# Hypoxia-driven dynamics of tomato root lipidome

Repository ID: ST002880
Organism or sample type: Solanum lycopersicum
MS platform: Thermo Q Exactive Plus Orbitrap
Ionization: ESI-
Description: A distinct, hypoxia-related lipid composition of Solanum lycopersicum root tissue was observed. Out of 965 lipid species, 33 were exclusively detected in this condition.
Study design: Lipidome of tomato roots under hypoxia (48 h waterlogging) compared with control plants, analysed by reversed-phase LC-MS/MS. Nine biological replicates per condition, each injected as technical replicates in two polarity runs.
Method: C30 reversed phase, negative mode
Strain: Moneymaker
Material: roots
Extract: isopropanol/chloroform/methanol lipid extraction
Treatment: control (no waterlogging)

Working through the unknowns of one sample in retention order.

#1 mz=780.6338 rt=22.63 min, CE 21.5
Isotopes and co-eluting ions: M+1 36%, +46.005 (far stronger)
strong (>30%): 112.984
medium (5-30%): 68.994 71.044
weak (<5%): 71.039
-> Ion formula probably C44H87NNaO8-. Another ion of the same compound would help confirm this.

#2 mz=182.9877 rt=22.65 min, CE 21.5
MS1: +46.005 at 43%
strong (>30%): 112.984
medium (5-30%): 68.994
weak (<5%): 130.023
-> Likely inorganic or metal-containing ion. A better scan would help confirm this.

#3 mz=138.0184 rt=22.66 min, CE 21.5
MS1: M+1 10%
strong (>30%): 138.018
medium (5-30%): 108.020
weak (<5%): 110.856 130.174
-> Likely inorganic or metal-containing ion. A better scan would help confirm this.

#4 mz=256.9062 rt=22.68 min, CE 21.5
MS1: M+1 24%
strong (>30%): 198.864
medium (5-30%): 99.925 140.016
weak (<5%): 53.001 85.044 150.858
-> Likely inorganic or metal-containing ion.

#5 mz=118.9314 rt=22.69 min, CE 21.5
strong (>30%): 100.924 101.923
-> Likely inorganic or metal-containing ion. A better scan would help confirm this. The spectrum may be mixed.

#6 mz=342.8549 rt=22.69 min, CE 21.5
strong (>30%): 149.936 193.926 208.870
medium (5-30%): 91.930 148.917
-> Likely inorganic or metal-containing ion. A better scan would help confirm this.

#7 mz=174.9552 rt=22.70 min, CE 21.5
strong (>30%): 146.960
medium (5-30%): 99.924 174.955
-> Likely inorganic or metal-containing ion. A better scan would help confirm this.

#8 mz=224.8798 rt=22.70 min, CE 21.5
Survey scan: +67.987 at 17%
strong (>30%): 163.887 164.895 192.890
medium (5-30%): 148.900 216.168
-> Likely inorganic or metal-containing ion.

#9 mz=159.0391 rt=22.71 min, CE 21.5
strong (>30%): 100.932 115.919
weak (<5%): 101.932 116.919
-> Likely inorganic or metal-containing ion. The spectrum may be mixed.

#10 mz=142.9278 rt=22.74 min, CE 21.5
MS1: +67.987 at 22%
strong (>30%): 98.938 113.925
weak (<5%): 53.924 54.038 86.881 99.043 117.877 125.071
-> Likely inorganic or metal-containing ion.

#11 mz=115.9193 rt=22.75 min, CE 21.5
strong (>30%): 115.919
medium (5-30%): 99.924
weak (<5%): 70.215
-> Likely inorganic or metal-containing ion. A better scan would help confirm this.

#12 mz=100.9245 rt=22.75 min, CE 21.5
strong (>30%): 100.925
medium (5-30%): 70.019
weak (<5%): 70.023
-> Likely inorganic or metal-containing ion. A better scan would help confirm this. The spectrum may be mixed.

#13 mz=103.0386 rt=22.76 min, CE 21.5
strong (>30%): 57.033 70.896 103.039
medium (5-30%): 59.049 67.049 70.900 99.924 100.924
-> Losses from the precursor: CH2O2 to 57.033. The spectrum may be mixed.

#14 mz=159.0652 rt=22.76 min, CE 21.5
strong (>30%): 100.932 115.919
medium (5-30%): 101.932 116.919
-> Likely inorganic or metal-containing ion. The spectrum may be mixed.

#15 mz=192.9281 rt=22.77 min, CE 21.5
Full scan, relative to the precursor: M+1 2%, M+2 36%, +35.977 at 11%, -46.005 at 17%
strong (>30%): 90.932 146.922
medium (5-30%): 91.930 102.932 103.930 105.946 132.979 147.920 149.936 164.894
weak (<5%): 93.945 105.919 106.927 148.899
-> Likely inorganic or metal-containing ion.
